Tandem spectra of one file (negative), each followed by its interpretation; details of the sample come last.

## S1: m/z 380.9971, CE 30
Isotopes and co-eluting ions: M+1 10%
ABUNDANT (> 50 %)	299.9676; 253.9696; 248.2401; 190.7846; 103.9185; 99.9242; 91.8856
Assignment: Reads as inorganic or metal-containing ion. Eluted at 24.2 min.

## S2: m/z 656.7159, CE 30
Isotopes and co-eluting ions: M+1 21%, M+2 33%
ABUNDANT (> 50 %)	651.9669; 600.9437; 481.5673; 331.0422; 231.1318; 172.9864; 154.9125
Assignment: Reads as inorganic or metal-containing ion. Eluted at 24.2 min.

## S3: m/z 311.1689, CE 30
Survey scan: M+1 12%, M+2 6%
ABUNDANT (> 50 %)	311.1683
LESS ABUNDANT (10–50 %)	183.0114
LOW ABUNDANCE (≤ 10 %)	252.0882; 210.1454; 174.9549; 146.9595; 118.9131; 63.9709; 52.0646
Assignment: Tentative composition C17H27O3S-. The call may need more than this one scan. Eluted at 22.5 min.

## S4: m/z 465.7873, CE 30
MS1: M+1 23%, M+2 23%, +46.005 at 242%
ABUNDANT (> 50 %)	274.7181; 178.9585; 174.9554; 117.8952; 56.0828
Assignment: Reads as inorganic or metal-containing ion. Eluted at 24.3 min.

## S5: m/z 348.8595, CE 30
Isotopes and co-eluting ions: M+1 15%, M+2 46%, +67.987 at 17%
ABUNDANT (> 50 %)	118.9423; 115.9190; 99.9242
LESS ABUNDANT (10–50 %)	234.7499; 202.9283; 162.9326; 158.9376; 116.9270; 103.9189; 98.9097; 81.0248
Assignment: Reads as inorganic or metal-containing ion. Eluted at 23.3 min.

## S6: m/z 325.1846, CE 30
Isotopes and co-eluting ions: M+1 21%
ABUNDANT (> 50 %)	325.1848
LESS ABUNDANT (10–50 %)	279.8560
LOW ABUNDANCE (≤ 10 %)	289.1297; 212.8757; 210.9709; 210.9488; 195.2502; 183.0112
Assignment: Tentative composition C18H29O3S-. The call may need more than this one scan. Eluted at 27.1 min.

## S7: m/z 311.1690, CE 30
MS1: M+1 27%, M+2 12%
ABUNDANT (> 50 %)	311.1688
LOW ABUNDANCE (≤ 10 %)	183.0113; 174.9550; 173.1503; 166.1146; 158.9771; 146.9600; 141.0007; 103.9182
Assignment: Ion formula C17H27O3S-; adduct and structure open. A better scan would help confirm this. Eluted at 27.6 min.

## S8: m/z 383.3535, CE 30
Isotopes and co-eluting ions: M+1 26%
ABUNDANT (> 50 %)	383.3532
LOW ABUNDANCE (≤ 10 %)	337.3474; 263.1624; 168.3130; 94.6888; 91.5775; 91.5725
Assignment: Tentative composition C24H47O3-. A better scan would help confirm this. Eluted at 24.1 min.

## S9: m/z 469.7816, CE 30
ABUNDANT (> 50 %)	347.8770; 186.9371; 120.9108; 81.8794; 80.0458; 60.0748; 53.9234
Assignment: Reads as inorganic or metal-containing ion. Eluted at 25.7 min.

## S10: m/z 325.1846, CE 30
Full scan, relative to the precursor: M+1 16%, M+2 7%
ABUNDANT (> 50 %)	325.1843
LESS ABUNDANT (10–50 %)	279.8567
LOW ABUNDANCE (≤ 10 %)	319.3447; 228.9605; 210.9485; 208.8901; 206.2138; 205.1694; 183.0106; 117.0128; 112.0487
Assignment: Tentative composition C18H29O3S-. The call may need more than this one scan. Eluted at 25.4 min.

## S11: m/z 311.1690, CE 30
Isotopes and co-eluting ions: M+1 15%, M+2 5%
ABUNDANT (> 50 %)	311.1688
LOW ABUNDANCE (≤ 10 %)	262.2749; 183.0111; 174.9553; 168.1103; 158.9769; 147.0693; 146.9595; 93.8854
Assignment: Tentative composition C17H27O3S-. The call may need more than this one scan. Eluted at 26.0 min.

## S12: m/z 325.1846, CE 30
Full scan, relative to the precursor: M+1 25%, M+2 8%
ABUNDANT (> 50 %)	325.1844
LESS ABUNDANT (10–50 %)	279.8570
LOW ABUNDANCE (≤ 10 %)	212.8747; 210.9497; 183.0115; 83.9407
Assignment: Tentative composition C18H29O3S-. The call may need more than this one scan. Eluted at 24.7 min.

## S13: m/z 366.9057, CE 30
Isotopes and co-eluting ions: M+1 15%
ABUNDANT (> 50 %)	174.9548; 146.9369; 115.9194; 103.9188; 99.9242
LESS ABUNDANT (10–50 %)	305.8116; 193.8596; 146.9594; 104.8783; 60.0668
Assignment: Reads as inorganic or metal-containing ion. Eluted at 24.1 min.

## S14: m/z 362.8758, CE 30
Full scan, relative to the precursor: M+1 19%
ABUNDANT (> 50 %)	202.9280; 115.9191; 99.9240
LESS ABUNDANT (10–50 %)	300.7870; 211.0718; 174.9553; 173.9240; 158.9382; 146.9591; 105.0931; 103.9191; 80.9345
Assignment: Reads as inorganic or metal-containing ion. Eluted at 24.8 min.

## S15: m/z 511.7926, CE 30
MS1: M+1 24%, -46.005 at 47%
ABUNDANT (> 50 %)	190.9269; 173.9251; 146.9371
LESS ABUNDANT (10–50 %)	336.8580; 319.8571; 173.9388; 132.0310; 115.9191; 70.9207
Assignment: Reads as inorganic or metal-containing ion. Eluted at 23.3 min.

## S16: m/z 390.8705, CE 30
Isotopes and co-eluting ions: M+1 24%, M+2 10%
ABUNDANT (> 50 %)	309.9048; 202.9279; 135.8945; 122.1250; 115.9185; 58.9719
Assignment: Reads as inorganic or metal-containing ion. Eluted at 24.1 min.

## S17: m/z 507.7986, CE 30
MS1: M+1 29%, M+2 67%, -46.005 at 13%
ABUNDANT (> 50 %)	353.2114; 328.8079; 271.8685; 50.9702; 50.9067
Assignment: Reads as inorganic or metal-containing ion. Eluted at 24.3 min.

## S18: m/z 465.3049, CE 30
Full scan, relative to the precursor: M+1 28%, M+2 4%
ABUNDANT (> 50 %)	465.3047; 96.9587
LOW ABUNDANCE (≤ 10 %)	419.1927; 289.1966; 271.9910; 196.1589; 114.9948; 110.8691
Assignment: Tentative composition C27H45O4S-. Eluted at 22.5 min.

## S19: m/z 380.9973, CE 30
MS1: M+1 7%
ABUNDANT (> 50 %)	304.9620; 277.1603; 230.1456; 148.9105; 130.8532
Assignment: Reads as inorganic or metal-containing ion. Eluted at 26.8 min.

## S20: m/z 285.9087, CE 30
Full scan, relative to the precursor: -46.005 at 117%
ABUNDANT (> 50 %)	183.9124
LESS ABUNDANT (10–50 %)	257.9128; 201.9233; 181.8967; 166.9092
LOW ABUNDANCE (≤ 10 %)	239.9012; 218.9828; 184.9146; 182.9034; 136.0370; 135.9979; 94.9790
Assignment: Reads as inorganic or metal-containing ion. Eluted at 24.1 min.

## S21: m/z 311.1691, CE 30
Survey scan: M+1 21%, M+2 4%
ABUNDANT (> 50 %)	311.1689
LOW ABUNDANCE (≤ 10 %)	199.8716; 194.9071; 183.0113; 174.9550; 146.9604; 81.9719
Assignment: Tentative composition C17H27O3S-. The call may need more than this one scan. Eluted at 24.0 min.

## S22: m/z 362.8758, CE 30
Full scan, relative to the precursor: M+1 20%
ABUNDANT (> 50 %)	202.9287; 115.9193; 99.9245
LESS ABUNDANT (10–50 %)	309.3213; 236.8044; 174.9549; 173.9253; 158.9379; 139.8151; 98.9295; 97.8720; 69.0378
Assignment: Reads as inorganic or metal-containing ion. Eluted at 23.2 min.

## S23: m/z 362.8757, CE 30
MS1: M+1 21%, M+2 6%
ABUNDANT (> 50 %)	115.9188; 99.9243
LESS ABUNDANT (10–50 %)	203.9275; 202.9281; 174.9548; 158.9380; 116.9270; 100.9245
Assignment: Reads as inorganic or metal-containing ion. Eluted at 24.2 min.

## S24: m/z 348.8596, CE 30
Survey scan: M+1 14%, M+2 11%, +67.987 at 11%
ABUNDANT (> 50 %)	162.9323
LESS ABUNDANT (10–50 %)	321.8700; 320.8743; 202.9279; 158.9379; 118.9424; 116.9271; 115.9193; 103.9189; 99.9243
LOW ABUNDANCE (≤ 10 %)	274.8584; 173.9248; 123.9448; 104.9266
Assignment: Reads as inorganic or metal-containing ion. Eluted at 22.7 min.

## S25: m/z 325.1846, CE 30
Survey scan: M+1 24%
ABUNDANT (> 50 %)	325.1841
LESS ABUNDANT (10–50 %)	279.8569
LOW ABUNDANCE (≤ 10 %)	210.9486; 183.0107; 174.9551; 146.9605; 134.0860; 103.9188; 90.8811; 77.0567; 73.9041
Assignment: Tentative composition C18H29O3S-. The call may need more than this one scan. Eluted at 24.0 min.

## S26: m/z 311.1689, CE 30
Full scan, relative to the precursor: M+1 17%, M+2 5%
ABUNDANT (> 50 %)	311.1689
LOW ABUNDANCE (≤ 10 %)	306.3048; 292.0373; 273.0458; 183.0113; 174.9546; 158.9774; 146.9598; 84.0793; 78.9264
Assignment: Tentative composition C17H27O3S-. The call may need more than this one scan. Eluted at 25.4 min.

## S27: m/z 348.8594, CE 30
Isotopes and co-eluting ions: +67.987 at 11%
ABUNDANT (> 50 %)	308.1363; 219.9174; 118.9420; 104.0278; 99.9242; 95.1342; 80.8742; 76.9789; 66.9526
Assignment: Reads as inorganic or metal-containing ion. Eluted at 26.6 min.

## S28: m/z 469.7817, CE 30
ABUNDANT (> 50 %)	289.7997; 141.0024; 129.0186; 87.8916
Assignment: Reads as inorganic or metal-containing ion. A better scan would help confirm this. The spectrum may be mixed. Eluted at 25.0 min.

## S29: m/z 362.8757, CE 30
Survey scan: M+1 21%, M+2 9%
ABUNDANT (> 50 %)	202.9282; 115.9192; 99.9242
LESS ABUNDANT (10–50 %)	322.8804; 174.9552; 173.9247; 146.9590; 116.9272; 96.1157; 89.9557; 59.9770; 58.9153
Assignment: Reads as inorganic or metal-containing ion. Eluted at 26.6 min.

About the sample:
Organism listed for the study: Reticulitermes speratus
MS platform: Q Exactive
This injection: isolate: QF_MT552; organism: Reticulitermes speratus; tissue: Queen food
